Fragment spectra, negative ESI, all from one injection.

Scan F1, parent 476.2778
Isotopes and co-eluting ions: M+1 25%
476.2784:100[C23H43NO7P- (precursor)] 447.1638:4 279.2329:56[C18H31O2- (C5H12NO5P lost)] 78.9593:58[O3P-] 52.9218:5
What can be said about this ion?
A weak lead: LPE 18:2, C23H44NO7P, [M-H]-. Confidence 0.52. Retention time: 7.9 min. CE 53.

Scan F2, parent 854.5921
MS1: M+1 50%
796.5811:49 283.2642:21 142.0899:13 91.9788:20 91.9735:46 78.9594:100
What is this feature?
Ion formula probably C47H85NO10P-. This scan alone may not settle the call. Retention time: 8.3 min. CE 53.

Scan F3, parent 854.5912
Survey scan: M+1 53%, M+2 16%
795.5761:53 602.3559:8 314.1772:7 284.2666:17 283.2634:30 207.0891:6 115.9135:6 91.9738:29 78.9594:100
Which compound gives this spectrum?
Ion formula probably C47H85NO10P-. This scan alone may not settle the call. Retention time: 8.2 min. CE 53.

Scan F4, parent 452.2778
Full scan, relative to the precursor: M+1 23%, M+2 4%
452.2789:71[C21H43NO7P- (precursor)] 255.2599:6 255.2332:100[C16H31O2- (C5H12NO5P lost)] 255.2119:2 99.9918:2 91.0417:3 78.9594:43[O3P-] 71.0434:2
What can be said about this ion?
Likely the lipid LPE 16:0 (C21H44NO7P, [M-H]-). Confidence 0.81. Retention time: 7.9 min. CE 53.

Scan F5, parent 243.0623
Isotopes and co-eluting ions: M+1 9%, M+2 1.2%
184.0448:14 181.9805:10 154.0354:100[C3H8NO6- (C6H3N lost)] 153.0310:39[C6H5N2O3- (C3H6O3 lost)] 111.0292:12 111.0217:11 110.0261:13[C5H4NO2- (C4H7NO4 lost)] 99.9267:20 91.9756:23 85.9667:7
Identity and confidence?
[M-H]- of C9H12N2O6, probably Pseudouridine, O=c1[nH]cc(C2OC(CO)C(O)C2O)c(=O)[nH]1. This scan alone may not settle the call. Confidence 0.86. Retention time: 8.0 min. CE 53.
Ranked candidates for C9H12N2O6 [M-H]-: Pseudouridine, O=c1[nH]cc(C2OC(CO)C(O)C2O)c(=O)[nH]1 (0.86); not listed (0.14)

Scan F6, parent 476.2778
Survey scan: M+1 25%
376.1822:9 281.2486:100[C18H33O2- (C5H10NO5P lost)] 273.0296:8 228.9617:8 223.0150:7 78.9593:65[O3P-] 74.9719:8 70.9119:8 57.9291:6
Identity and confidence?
Likely the lipid LPE 18:2 (C23H44NO7P, [M-H]-). This scan alone may not settle the call. Confidence 0.76. Retention time: 7.9 min. CE 53.

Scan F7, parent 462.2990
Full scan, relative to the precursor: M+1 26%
313.1804:1 266.2579:2 263.8990:1 219.1976:1 196.0383:2 140.0131:5[C2H7NO4P-] 124.0607:1 122.0027:2 91.9737:2 78.9593:100[O3P-] 62.9639:2
What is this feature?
Likely the lipid LPE O-18:2 (C23H46NO6P, [M-H]-). Confidence 0.79. Retention time: 7.9 min. CE 53.

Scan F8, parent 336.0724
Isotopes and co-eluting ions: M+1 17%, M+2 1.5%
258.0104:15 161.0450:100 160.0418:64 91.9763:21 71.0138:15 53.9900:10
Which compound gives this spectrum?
Ion formula C15H14NO8-; adduct and structure open. This scan alone may not settle the call. Retention time: 8.1 min. CE 53.

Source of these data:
Organism: Rattus norvegicus
Mass spectrometer: Thermo Q Exactive Orbitrap
Sample metadata: time: 3 weeks treatment; treatment: fluoxetine; health: chronic social isolation (depression model); material: serum; dose: 15 mg/kg/day; group: Chronic social isolation
Dataset: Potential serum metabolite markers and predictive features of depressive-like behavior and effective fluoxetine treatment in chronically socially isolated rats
